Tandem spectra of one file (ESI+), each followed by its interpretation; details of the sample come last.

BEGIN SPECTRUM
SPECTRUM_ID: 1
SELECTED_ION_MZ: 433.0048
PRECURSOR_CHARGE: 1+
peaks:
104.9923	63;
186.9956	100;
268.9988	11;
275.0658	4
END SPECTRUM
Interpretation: Probably not a sample metabolite as such: salt cluster ion, C10H15O10Na6+. (p = 0.87). tR 2.5 min.

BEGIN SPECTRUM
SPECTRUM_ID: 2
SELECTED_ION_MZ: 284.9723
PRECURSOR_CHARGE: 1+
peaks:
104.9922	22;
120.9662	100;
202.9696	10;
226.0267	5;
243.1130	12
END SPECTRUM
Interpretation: Reads as inorganic or metal-containing ion. (p = 0.80). tR 2.7 min.

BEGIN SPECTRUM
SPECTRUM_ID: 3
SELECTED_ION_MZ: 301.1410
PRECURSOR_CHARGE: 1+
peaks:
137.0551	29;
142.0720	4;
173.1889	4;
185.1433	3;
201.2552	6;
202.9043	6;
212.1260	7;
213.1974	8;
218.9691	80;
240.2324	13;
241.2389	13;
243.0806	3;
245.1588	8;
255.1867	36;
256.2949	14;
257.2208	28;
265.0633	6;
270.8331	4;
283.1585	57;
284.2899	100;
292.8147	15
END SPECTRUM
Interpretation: Best ion formula, uncertain: C16H22NaO4+. This scan alone may not settle the call. Some main peaks are unassigned, so the spectrum may be mixed. tR 2.8 min.

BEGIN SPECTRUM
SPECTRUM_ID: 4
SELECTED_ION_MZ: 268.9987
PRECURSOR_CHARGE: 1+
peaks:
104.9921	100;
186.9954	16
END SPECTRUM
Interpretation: Probably not a sample metabolite as such: salt cluster ion, C6H9O6Na4+. This scan alone may not settle the call. (p = 0.94). tR 2.8 min.

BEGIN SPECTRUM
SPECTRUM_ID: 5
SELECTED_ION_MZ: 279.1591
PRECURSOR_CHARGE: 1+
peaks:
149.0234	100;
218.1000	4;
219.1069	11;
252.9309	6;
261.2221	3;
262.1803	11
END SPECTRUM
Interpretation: C16H23O4+; most likely C16H22O4 as [M+H]+. No structure assigned. Class: Benzene and substituted derivatives. This scan alone may not settle the call. (p = 0.72). tR 3.0 min.
Assigned peaks: 149.0234: C8H5O3+
Candidates for C16H22O4 [M+H]+, with the chance of each: 0.29 Dibutyl phthalate, CCCCOC(=O)c1ccccc1C(=O)OCCCC | 0.05 Diisobutyl phthalate, CC(C)COC(=O)c1ccccc1C(=O)OCC(C)C | 0.05 Octyl hydrogen phthalate, CCCCCCCCOC(=O)c1ccccc1C(=O)O | 0.61 something else

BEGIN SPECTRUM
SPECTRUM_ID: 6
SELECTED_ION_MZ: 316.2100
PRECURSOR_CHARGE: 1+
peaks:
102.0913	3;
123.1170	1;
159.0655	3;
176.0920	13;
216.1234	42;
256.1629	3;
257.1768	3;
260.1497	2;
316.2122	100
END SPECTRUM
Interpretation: C16H30NO5+; most likely C16H29NO5 as [M+H]+. No structure assigned. (p = 0.77). tR 3.1 min.
Assigned peaks: 102.0913: C5H12NO+ | 159.0655: C7H11O4+ | 176.0920: C7H14NO4+ | 216.1234: C10H18NO4+ | 260.1497: C12H22NO5+ | 316.2122: precursor
Candidates for C16H29NO5 [M+H]+, with the chance of each: 0.37 COC(=O)CCC(=O)OCCN1C(C)(C)CC(O)CC1(C)C | 0.17 C=C(CC(=O)OC)OOCCN1C(C)(C)CC(O)CC1(C)C | 0.46 something else

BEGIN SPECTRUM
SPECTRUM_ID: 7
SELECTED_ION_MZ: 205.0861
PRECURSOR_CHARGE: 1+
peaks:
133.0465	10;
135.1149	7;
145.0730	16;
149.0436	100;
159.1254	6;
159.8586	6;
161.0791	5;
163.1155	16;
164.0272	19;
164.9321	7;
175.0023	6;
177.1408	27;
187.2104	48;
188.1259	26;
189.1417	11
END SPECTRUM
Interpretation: Best ion formula, uncertain: C12H13O3+. This scan alone may not settle the call. Some main peaks are unassigned, so the spectrum may be mixed. tR 3.2 min.

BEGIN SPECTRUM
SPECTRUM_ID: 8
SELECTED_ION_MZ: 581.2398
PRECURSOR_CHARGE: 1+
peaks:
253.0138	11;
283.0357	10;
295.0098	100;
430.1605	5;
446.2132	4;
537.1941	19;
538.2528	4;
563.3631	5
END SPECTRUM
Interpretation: Best ion formula, uncertain: C33H33N4O6+. This scan alone may not settle the call. (p = 0.73). tR 3.2 min.

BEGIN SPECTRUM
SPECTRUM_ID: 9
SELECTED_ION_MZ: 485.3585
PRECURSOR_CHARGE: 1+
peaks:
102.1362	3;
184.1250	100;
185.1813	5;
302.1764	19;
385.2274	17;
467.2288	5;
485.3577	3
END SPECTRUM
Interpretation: Best ion formula, uncertain: C26H49N2O6+. This scan alone may not settle the call. (p = 0.52). tR 3.4 min.
Assigned peaks: 184.1250: C14H16+• | 485.3577: precursor
Candidates for C26H48N2O6 [M+H]+, with the chance of each: 0.22 CC1(C)CC(OC(=O)CCC(=O)OC2CC(C)(C)N(CCO)C(C)(C)C2)CC(C)(C)N1CCO | 0.78 something else

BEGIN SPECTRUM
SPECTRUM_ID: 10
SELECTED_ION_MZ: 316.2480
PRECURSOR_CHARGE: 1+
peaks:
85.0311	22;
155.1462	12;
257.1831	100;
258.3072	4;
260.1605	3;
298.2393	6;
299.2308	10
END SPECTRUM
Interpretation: Best ion formula, uncertain: C17H34NO4+. Some main peaks are unassigned, so the spectrum may be mixed. tR 3.5 min.

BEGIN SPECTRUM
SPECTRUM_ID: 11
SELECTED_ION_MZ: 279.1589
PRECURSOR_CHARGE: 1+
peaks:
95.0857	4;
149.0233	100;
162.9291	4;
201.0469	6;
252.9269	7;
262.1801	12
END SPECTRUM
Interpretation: C16H23O4+; most likely C16H22O4 as [M+H]+. No structure assigned. This scan alone may not settle the call. (p = 0.91). tR 3.5 min.
Assigned peaks: 149.0233: C8H5O3+
Candidates for C16H22O4 [M+H]+, with the chance of each: 0.30 Dibutyl phthalate, CCCCOC(=O)c1ccccc1C(=O)OCCCC | 0.10 Diisobutyl phthalate, CC(C)COC(=O)c1ccccc1C(=O)OCC(C)C | 0.07 MEHP, CCCCC(CC)COC(=O)c1ccccc1C(=O)O | 0.05 Octyl hydrogen phthalate, CCCCCCCCOC(=O)c1ccccc1C(=O)O | 0.48 something else

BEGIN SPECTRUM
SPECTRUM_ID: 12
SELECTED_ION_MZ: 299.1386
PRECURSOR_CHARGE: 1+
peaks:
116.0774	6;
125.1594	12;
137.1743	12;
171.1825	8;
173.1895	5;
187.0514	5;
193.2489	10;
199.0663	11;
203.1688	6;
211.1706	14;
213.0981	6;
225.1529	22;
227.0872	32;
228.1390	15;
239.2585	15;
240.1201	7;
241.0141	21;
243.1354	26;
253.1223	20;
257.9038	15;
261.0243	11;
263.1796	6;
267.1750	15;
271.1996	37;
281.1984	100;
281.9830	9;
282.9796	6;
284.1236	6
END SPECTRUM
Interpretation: Best ion formula, uncertain: C17H19N2O3+. This scan alone may not settle the call. Some main peaks are unassigned, so the spectrum may be mixed. tR 3.6 min.

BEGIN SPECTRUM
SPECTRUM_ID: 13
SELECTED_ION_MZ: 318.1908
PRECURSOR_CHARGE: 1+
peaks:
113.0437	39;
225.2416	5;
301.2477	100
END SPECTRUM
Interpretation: Best ion formula, uncertain: C15H28NO6+. This scan alone may not settle the call. Some main peaks are unassigned, so the spectrum may be mixed. tR 3.6 min.

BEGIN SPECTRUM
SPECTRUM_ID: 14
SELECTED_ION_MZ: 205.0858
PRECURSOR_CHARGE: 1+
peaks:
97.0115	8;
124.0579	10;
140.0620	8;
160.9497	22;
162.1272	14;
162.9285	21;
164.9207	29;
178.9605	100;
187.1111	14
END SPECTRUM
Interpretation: Reads as inorganic or metal-containing ion. (p = 0.80). tR 3.6 min.

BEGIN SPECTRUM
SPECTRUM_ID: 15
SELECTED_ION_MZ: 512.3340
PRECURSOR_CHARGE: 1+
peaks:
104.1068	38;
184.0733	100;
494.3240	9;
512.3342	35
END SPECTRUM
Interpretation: Tentatively the lipid LPC 16:0;O (C24H50NO8P, [M+H]+). (p = 0.99). tR 3.6 min.
Assigned peaks: 104.1068: C5H14NO+ | 184.0733: C5H15NO4P+ | 494.3240: C24H49NO7P+ | 512.3342: precursor

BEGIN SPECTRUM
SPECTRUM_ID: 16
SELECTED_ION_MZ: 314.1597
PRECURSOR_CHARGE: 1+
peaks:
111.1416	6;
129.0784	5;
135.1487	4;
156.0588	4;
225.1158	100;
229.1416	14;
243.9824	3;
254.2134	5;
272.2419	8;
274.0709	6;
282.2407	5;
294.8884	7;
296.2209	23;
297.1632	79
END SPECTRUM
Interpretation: Best ion formula, uncertain: C15H24NO6+. This scan alone may not settle the call. tR 3.7 min.

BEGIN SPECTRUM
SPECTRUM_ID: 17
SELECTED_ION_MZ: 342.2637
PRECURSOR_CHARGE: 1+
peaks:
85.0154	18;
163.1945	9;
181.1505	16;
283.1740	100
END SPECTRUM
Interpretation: Best ion formula, uncertain: C19H36NO4+. This scan alone may not settle the call. Some main peaks are unassigned, so the spectrum may be mixed. tR 3.8 min.

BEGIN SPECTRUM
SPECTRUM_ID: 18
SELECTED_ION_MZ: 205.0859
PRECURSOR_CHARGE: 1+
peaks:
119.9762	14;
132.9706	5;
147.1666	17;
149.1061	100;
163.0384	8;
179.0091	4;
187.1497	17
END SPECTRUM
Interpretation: Best ion formula, uncertain: C12H13O3+. This scan alone may not settle the call. Some main peaks are unassigned, so the spectrum may be mixed. tR 4.0 min.

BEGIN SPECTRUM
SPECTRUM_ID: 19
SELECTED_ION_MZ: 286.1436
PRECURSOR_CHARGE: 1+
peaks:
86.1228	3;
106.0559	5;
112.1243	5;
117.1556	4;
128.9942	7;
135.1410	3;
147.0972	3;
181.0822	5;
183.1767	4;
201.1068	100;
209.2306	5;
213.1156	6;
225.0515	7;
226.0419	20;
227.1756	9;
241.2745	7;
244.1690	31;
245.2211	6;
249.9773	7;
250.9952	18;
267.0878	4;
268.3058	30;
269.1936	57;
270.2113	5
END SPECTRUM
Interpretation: The ion is C17H20NO3+. This scan alone may not settle the call. Some main peaks are unassigned, so the spectrum may be mixed. tR 4.2 min.

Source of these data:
Species: Homo sapiens
Acquired on: LTQ Velos ETD
This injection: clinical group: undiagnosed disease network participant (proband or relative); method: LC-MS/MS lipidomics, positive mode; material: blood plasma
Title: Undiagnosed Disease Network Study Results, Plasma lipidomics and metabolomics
